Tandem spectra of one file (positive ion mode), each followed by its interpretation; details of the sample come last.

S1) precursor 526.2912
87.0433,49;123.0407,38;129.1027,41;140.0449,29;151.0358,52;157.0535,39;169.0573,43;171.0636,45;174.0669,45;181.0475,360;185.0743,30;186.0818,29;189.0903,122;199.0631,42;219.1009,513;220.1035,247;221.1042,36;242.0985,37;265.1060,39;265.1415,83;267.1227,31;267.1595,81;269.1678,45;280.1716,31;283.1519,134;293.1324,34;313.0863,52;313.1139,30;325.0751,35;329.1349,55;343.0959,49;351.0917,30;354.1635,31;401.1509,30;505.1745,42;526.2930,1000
By mass alone: 140.0449 C5H6N3O2+, 87.0433 C4H7O2+. RT 2.6 min.

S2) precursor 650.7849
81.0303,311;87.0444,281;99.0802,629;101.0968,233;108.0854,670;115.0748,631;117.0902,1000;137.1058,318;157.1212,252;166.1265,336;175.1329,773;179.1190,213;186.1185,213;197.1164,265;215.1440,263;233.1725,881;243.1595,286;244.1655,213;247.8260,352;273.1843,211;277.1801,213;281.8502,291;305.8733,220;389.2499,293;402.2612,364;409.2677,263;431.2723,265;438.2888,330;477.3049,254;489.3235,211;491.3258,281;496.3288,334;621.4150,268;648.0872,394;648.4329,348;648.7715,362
By mass alone: 115.0748 C6H11O2+, 99.0802 C6H11O+, 87.0444 C4H7O2+. RT 9.0 min.

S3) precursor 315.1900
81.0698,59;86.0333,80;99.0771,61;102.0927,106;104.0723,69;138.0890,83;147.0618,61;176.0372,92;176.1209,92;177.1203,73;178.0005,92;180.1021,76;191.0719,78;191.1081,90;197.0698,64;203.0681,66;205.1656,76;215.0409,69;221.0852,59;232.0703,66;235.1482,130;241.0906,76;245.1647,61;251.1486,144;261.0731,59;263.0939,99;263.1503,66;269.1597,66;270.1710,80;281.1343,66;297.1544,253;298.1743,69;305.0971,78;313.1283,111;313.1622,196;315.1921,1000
By mass alone: 81.0698 C6H9+. RT 1.8 min.

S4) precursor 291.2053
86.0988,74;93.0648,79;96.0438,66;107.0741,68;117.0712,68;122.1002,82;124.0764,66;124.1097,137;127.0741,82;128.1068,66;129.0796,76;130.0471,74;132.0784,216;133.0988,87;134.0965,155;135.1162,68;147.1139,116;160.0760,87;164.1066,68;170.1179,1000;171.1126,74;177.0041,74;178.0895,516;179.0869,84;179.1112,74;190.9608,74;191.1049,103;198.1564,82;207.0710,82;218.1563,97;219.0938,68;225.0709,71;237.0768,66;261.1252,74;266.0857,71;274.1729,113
Tentative composition C17H27N2O2+. This scan alone may not settle the call. RT 3.0 min.

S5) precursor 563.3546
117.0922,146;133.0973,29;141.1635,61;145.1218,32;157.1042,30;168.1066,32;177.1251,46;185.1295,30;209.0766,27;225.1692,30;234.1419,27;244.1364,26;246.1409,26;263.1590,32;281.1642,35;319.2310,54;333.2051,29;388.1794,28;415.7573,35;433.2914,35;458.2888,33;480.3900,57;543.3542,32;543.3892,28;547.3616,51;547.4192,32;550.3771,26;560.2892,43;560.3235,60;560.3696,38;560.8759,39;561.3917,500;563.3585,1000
By mass alone: 145.1218 C8H17O2+, 141.1635 C10H21+. RT 6.5 min.

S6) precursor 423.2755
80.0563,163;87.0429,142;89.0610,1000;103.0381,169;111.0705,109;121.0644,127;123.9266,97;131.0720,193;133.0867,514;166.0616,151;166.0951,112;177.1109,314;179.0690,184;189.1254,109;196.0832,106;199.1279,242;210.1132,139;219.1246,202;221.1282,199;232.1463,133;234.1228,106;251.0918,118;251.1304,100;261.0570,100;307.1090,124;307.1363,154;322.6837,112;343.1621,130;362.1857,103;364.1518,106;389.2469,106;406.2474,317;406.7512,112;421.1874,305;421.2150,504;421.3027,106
Mass differences fit NH3 to 406.2474. By mass alone: 121.0644 C8H9O+, 103.0381 C4H7O3+. RT 3.1 min.

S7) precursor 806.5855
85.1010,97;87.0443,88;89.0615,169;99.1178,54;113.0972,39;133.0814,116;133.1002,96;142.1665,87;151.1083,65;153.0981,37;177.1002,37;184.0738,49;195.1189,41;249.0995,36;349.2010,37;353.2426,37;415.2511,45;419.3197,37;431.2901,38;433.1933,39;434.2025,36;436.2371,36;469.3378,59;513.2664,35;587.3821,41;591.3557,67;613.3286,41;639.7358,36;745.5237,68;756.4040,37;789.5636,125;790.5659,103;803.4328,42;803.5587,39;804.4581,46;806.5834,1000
By mass alone: 133.1002 C10H13+, 87.0443 C4H7O2+, 85.1010 C6H13+. RT 6.0 min.

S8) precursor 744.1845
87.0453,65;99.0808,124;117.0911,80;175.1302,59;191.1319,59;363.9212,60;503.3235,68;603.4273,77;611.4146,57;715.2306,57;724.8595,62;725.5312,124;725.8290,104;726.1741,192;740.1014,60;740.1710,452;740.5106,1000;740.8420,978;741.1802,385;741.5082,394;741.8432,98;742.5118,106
Mass differences fit H2O to 726.1741. By mass alone: 117.0911 C6H13O2+, 99.0808 C6H11O+. RT 10.4 min.

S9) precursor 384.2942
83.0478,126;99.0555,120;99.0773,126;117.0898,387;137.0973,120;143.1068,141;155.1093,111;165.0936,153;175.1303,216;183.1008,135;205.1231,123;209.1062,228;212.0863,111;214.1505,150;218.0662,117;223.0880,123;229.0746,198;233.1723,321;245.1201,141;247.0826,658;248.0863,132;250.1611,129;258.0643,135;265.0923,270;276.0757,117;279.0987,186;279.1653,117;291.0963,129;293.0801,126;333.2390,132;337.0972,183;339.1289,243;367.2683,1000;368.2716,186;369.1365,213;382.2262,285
By mass alone: 143.1068 C8H15O2+, 99.0555 C4H7N2O+. RT 3.5 min.

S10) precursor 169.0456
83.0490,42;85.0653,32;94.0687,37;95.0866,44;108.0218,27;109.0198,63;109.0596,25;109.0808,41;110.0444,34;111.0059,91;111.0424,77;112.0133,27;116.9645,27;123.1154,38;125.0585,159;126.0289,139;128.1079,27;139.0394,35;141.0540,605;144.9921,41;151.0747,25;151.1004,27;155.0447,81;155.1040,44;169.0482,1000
By mass alone: 83.0490 C5H7O+. RT 1.7 min.

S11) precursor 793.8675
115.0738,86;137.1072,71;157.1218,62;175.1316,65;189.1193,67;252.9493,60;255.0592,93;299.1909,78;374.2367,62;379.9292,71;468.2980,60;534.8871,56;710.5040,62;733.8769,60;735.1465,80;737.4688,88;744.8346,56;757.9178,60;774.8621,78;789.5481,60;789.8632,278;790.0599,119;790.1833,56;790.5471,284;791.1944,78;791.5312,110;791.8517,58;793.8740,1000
By mass alone: 157.1218 C9H17O2+, 137.1072 C8H13N2+. RT 10.4 min.

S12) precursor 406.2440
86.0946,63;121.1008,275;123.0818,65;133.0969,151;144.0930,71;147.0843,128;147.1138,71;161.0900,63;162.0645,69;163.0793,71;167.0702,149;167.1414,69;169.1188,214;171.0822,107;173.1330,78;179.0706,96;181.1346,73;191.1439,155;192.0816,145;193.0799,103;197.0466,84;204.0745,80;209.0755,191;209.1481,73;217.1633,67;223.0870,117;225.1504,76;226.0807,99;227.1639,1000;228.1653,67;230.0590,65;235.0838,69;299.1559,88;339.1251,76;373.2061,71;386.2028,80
Tentative composition C19H36NO8+. Confidence 0.59. RT 2.7 min.
Structure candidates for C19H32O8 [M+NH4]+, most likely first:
9,13-Dihydroxy-4-megastigmen-3-one 9-glucoside, CC(CCC1C(CO)=CC(=O)CC1(C)C)OC1OC(CO)C(O)C(O)C1O, p=6%
CC1=CC(=O)CC(C)(C)C1C(O)CC(C)OC1OC(CO)C(O)C(O)C1O, p=5%
something else, p=89%
Annotated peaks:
227.1639 = C13H23O3+
179.0706 = C10H11O3+
167.0702 = C9H11O3+
121.1008 = C9H13+
